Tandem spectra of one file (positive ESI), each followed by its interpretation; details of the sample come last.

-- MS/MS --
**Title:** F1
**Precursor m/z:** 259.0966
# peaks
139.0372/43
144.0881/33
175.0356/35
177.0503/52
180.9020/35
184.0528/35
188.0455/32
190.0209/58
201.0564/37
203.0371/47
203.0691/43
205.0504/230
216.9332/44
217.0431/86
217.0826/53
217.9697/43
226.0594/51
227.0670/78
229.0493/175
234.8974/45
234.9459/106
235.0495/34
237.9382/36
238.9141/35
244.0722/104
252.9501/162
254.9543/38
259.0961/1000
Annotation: Ion formula C15H15O4+; adduct and structure open. Retention time: 310 s.

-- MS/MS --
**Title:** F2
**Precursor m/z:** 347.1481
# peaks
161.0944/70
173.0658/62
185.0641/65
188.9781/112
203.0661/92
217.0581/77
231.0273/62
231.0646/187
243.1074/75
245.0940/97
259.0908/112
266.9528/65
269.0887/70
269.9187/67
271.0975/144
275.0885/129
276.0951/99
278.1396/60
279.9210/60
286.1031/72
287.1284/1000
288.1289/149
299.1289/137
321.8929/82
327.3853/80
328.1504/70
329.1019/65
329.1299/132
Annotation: Tentative composition C19H23O6+. This scan alone may not settle the call. (p = 0.82). Retention time: 312 s.
Possible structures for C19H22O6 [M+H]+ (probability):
  0.11 COc1cc2c(c3oc(=O)c(CCC(=O)O)c(C)c13)CCC(C)(C)O2
  0.89 not listed

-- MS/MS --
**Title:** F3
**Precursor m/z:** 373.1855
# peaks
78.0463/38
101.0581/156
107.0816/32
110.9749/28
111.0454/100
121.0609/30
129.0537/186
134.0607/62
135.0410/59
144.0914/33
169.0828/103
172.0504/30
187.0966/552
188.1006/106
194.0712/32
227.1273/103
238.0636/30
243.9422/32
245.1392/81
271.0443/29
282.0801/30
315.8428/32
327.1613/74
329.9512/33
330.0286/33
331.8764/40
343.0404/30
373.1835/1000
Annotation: Ion formula C18H29O8+; adduct and structure open. This scan alone may not settle the call. (p = 0.94). Retention time: 315 s.

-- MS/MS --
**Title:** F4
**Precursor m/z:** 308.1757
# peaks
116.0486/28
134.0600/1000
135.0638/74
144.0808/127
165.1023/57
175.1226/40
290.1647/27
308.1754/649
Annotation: [M+H]+ of C19H21N3O, probably Evodiamide, CNc1ccccc1C(=O)N(C)CCc1c[nH]c2ccccc12. (p = 0.74). Retention time: 315 s.
Possible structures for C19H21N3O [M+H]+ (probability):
  0.74 Evodiamide, CNc1ccccc1C(=O)N(C)CCc1c[nH]c2ccccc12
  0.26 not listed

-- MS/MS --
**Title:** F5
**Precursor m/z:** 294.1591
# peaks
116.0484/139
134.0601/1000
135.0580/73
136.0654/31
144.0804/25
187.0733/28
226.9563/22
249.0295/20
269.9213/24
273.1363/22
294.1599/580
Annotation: C18H20N3O+; most likely C18H19N3O as [M+H]+. No structure assigned. This scan alone may not settle the call. (p = 0.85). Retention time: 316 s.
Possible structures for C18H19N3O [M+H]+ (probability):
  0.22 N-[2-(1H-indol-3-yl)ethyl]-2-(methylamino)benzamide, CNc1ccccc1C(=O)NCCc1c[nH]c2ccccc12
  0.78 not listed

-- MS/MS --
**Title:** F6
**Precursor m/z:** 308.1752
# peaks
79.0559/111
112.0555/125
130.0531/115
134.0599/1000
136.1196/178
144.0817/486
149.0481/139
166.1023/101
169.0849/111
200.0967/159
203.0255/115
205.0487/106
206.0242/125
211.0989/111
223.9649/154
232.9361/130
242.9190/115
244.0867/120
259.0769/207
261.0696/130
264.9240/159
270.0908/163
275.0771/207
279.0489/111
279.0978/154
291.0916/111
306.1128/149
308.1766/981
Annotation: Tentative composition C19H22N3O+. This scan alone may not settle the call. Much of the strong signal is not assigned to this ion. Retention time: 317 s.

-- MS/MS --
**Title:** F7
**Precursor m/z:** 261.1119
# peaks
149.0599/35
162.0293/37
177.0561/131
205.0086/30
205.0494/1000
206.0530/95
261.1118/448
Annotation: C15H17O4+; most likely C15H16O4 as [M+H]+. No structure assigned. This scan alone may not settle the call. (p = 0.81). Retention time: 320 s.

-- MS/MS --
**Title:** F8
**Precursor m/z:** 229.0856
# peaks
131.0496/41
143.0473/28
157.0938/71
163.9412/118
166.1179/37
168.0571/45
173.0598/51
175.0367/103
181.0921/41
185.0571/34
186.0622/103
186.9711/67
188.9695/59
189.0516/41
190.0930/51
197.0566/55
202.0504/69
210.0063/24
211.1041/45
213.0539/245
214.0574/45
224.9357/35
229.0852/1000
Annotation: C14H13O3+; most likely C14H12O3 as [M+H]+. No structure assigned. Retention time: 320 s.

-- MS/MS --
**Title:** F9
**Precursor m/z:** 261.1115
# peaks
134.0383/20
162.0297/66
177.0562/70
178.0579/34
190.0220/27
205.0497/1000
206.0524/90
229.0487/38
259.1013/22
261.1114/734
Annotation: C15H17O4+; most likely C15H16O4 as [M+H]+. No structure assigned. This scan alone may not settle the call. (p = 0.87). Retention time: 321 s.
Possible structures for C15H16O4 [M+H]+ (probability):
  0.19 Peucenin, CC(C)=CCc1c(O)cc2oc(C)cc(=O)c2c1O
  0.05 Cc1cc(=O)c2c(O)c3c(cc2o1)OCC(C)CC3
  0.76 not listed

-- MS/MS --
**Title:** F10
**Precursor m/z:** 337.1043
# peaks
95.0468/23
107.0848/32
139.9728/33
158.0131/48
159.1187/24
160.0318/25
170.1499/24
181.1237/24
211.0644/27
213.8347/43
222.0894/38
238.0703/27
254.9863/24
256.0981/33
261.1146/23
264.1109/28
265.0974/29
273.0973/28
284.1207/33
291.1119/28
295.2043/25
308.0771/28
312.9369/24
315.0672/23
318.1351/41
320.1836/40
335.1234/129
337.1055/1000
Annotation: Ion formula C18H18NaO5+; adduct and structure open. This ion alone may not settle the call. Retention time: 321 s.

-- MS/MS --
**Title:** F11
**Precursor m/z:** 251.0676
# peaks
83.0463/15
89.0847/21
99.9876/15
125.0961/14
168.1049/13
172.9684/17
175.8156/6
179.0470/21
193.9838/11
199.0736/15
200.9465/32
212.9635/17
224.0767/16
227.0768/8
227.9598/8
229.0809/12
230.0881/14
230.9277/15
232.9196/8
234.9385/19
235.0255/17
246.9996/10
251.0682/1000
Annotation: Tentative composition C14H12NaO3+. This scan alone may not settle the call. Retention time: 322 s.

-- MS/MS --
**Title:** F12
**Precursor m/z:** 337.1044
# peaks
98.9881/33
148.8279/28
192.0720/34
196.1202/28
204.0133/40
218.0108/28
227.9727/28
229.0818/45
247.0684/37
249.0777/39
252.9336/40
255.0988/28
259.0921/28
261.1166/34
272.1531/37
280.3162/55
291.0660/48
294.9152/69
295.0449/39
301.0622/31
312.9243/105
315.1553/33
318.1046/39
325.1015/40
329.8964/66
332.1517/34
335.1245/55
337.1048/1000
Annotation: Ion formula C18H18NaO5+; adduct and structure open. This ion alone may not settle the call. Retention time: 322 s.

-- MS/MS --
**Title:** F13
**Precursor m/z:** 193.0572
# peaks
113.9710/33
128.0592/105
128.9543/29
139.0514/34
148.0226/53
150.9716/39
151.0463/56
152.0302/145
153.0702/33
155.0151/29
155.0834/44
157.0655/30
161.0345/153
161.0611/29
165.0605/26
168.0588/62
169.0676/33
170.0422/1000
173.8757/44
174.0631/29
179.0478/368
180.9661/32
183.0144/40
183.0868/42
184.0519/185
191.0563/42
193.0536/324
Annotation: Probably not a sample metabolite as such: calcium adduct ion, CaC6H17O2S+. (p = 0.65). Retention time: 323 s.

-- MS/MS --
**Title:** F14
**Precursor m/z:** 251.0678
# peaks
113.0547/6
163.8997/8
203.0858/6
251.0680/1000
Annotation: Tentative composition C14H12NaO3+. This scan alone may not settle the call. Retention time: 323 s.

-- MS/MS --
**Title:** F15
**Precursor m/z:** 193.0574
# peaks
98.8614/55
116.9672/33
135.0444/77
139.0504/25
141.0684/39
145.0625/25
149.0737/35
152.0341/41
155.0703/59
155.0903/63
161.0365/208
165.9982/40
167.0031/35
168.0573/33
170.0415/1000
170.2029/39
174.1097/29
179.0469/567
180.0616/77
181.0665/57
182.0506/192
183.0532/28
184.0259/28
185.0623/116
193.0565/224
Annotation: Probably not a sample metabolite as such: calcium adduct ion, CaC6H17O2S+. (p = 0.65). Retention time: 323 s.

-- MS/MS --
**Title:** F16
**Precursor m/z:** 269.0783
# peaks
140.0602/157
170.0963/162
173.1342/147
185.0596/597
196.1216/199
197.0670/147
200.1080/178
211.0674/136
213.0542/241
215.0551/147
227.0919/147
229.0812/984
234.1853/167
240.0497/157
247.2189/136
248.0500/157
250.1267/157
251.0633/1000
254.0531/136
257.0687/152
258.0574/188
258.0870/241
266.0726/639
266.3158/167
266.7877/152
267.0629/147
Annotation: Tentative composition C14H14NaO4+. This scan alone may not settle the call. Much of the strong signal is not assigned to this ion. Retention time: 324 s.

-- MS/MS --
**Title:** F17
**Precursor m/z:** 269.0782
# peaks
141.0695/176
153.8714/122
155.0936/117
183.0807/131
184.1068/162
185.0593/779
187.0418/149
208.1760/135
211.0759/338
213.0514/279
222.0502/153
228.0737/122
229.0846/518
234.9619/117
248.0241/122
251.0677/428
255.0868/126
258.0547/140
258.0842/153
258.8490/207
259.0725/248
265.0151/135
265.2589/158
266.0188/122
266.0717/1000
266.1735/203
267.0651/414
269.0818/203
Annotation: Ion formula C14H14NaO4+; adduct and structure open. This scan alone may not settle the call. Retention time: 326 s.

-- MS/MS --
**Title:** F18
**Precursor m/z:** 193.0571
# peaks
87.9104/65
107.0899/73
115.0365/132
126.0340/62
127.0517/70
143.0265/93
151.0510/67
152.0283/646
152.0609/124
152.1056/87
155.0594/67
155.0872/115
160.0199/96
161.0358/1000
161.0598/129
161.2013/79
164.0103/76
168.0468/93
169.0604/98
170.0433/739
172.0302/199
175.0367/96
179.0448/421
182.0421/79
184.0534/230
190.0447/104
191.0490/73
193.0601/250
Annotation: Probably not a sample metabolite as such: calcium adduct ion, CaC6H17O2S+. (p = 0.60). Retention time: 328 s.

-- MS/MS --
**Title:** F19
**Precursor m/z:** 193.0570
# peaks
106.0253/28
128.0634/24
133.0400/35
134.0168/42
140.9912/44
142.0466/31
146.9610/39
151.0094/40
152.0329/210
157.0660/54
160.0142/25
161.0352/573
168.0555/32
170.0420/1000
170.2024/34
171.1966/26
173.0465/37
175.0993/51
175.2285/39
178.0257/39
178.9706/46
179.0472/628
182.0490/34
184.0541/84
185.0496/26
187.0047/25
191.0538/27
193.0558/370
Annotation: Probably not a sample metabolite as such: calcium adduct ion, CaC6H17O2S+. (p = 0.65). Retention time: 331 s.

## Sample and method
Organism: Citrus sinensis
Instrument: maXis 4G
Preparation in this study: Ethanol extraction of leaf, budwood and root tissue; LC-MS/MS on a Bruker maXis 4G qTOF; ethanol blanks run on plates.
Strain: Hamlin scion
Genotype: rootstock Swingle
Extract: ethanol
Disease rating: 1
Material: Roots
Setting: orchard grove
Health: Survivor
Title: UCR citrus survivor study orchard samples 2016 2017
